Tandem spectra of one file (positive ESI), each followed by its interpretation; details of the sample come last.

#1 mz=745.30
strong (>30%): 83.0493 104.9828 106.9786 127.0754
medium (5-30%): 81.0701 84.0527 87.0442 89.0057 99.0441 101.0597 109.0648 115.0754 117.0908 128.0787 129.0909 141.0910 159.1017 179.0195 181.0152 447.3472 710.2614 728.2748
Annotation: Low-mass fragments fit 127.0754 C7H11O2+, 83.0493 C5H7O+, 81.0701 C6H9+. No confident formula. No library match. RT 508 s.

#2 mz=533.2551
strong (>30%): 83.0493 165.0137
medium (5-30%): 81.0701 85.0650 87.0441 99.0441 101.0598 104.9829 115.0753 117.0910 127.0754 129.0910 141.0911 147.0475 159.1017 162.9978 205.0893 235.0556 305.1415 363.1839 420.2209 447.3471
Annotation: Low-mass fragments fit 141.0911 C8H13O2+, 127.0754 C7H11O2+, 83.0493 C5H7O+. No confident formula. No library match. RT 506 s.

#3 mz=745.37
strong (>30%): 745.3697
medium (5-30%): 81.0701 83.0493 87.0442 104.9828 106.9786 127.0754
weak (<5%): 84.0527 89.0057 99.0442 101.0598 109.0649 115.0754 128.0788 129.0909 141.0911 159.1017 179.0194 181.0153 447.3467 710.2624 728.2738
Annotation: Low-mass fragments fit 127.0754 C7H11O2+, 87.0442 C4H7O2+, 83.0493 C5H7O+. No confident formula. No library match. RT 506 s.

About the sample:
Source given for the study: environmental samples
Mass spectrometer: Q Exactive
Preparation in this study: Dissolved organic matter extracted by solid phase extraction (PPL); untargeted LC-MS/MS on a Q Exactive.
Run details: material: coral reef dissolved organic matter (PPL extract); setting: coral reef incubation experiment; extract: solid phase extraction PPL
Data set: Coral reef DOM - REACTOME Hawaii 2017
